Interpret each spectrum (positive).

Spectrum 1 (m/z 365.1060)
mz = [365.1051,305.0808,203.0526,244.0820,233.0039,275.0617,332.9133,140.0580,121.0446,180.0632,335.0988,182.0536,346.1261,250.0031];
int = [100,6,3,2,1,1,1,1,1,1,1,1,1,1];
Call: Composition C12H22NaO11+; not identified further. This scan alone may not settle the call. Retention 90 s.

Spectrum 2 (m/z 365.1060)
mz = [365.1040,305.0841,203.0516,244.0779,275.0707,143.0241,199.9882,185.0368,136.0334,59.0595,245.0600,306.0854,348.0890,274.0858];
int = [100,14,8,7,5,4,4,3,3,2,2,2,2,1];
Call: Composition C12H22NaO11+; not identified further. Retention 90 s.

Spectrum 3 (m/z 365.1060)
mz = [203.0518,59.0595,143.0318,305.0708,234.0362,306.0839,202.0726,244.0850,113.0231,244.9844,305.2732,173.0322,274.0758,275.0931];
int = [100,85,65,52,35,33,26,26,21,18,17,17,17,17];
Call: Mass differences fit C6H10O5 to 203.0518. Small ions: 113.0231 C5H5O3+, 59.0595 C2H7N2+. No confident formula. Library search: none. Retention 90 s.

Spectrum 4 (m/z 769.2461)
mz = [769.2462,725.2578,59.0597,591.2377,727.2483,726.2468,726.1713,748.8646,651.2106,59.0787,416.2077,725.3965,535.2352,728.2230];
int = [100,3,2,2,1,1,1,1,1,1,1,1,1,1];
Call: Mass differences fit CO2 to 725.2578. Small ions: 59.0597 C2H7N2+. No confident formula. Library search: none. Retention 175 s.

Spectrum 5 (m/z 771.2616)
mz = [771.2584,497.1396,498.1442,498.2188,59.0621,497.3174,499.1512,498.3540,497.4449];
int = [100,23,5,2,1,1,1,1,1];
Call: C40H44NaO14+; most likely C40H44O14 as [M+Na]+. No structure assigned. This ion alone may not settle the call. Estimated probability 0.86. Retention 190 s.
Annotated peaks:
m/z 771.2584 precursor
m/z 497.1396 C24H26NaO10+

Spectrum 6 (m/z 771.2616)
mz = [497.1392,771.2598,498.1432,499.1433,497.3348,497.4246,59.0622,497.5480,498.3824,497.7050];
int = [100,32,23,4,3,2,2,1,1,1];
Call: C40H44NaO14+; most likely C40H44O14 as [M+Na]+. No structure assigned. Class: Prenol lipids. This ion alone may not settle the call. Estimated probability 0.87. Retention 191 s.
Annotated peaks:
m/z 771.2598 precursor
m/z 497.1392 C24H26NaO10+

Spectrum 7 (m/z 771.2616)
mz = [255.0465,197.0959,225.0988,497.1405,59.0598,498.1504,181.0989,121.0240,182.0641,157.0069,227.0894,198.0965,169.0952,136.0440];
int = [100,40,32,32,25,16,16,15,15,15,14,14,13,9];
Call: C40H44NaO14+; most likely C40H44O14 as [M+Na]+. No structure assigned. This ion alone may not settle the call. Estimated probability 0.88. Retention 192 s.
Annotated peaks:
m/z 255.0465 C9H12NaO7+
m/z 227.0894 C9H16NaO5+
m/z 197.0959 C14H13O+

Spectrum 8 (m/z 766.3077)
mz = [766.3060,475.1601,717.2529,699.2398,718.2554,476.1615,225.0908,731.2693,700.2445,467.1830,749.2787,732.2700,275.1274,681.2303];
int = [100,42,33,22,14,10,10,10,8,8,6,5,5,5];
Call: C40H48NO14+; most likely C40H44O14 as [M+NH4]+. No structure assigned. Estimated probability 0.90. Retention 193 s.
Annotated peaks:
m/z 766.3060 precursor
m/z 749.2787 C40H45O14+ (loss of NH3)
m/z 732.2700 C39H42NO13+ (loss of CH6O)
m/z 731.2693 C40H43O13+ (loss of H2O + NH3)
m/z 717.2529 C39H41O13+ (loss of CH7NO)
m/z 699.2398 C39H39O12+ (loss of CH9NO2)
m/z 681.2303 C39H37O11+ (loss of CH11NO3)
m/z 475.1601 C24H27O10+
m/z 467.1830 C30H27O5+
m/z 275.1274 C16H19O4+
m/z 225.0908 C15H13O2+

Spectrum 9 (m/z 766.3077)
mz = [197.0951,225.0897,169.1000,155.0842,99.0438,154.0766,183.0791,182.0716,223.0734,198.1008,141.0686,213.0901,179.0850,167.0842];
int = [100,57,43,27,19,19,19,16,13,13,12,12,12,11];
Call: C40H48NO14+; most likely C40H44O14 as [M+NH4]+. No structure assigned. This scan alone may not settle the call. Estimated probability 0.88. Retention 194 s.
Annotated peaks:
m/z 225.0897 C15H13O2+
m/z 213.0901 C14H13O2+
m/z 197.0951 C14H13O+
m/z 183.0791 C13H11O+
m/z 182.0716 C13H10O+•
m/z 179.0850 C14H11+
m/z 169.1000 C13H13+
m/z 154.0766 C12H10+•
m/z 99.0438 C5H7O2+

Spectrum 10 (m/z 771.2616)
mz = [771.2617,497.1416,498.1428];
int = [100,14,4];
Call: C40H44NaO14+; most likely C40H44O14 as [M+Na]+. No structure assigned. This ion alone may not settle the call. Estimated probability 0.88. Retention 194 s.

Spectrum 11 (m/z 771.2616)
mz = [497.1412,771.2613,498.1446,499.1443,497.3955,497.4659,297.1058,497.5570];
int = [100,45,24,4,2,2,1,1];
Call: C40H44NaO14+; most likely C40H44O14 as [M+Na]+. No structure assigned. This ion alone may not settle the call. Estimated probability 0.88. Retention 195 s.

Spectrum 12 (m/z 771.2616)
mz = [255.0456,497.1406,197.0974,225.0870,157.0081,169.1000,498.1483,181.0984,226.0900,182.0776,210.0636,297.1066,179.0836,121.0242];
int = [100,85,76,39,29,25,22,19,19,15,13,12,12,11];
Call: C40H44NaO14+; most likely C40H44O14 as [M+Na]+. No structure assigned. This ion alone may not settle the call. Estimated probability 0.87. Retention 196 s.
Annotated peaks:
m/z 225.0870 C13H14NaO2+
m/z 210.0636 C12H11NaO2+•
m/z 197.0974 C14H13O+

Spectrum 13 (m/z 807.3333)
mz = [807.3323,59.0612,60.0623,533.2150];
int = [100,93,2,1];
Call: Tentative composition C42H51N2O14+. This ion alone may not settle the call. Estimated probability 0.77. Retention 196 s.
Annotated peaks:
m/z 807.3323 precursor
m/z 59.0612 C2H7N2+

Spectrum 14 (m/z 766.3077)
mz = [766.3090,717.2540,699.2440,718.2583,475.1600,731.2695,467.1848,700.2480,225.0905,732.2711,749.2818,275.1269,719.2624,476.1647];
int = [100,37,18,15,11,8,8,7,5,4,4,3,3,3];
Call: C40H48NO14+; most likely C40H44O14 as [M+NH4]+. No structure assigned. Class: Prenol lipids. This scan alone may not settle the call. Estimated probability 0.88. Retention 198 s.
Annotated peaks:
m/z 766.3090 precursor
m/z 749.2818 C40H45O14+ (loss of NH3)
m/z 731.2695 C40H43O13+ (loss of H2O + NH3)
m/z 717.2540 C39H41O13+ (loss of CH7NO)
m/z 699.2440 C39H39O12+ (loss of CH9NO2)
m/z 475.1600 C24H27O10+
m/z 467.1848 C30H27O5+
m/z 275.1269 C16H19O4+
m/z 225.0905 C15H13O2+

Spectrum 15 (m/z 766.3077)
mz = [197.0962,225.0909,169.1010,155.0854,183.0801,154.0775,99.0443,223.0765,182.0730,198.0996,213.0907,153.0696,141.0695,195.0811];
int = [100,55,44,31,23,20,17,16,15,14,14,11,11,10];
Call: C40H48NO14+; most likely C40H44O14 as [M+NH4]+. No structure assigned. Class: Prenol lipids. This scan alone may not settle the call. Estimated probability 0.88. Retention 200 s.
Annotated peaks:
m/z 225.0909 C15H13O2+
m/z 223.0765 C15H11O2+
m/z 213.0907 C14H13O2+
m/z 197.0962 C14H13O+
m/z 195.0811 C14H11O+
m/z 183.0801 C13H11O+
m/z 182.0730 C13H10O+•
m/z 169.1010 C13H13+
m/z 155.0854 C12H11+
m/z 154.0775 C12H10+•
m/z 153.0696 C12H9+
m/z 141.0695 C11H9+
m/z 99.0443 C5H7O2+

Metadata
Organism or sample type: Sarcandra glabra
Acquired on: 6520B Q-TOF LC/MS
Preparation in this study: Purified compound standards analysed by LC-MS/MS on an Agilent 6520B Q-TOF in positive ion mode.
Run details: material: lindenane sesquiterpenoid standard, formula C40H44O14; run type: standard
Title: Lindenane sesquiterpenoids from Sarcandra glabra
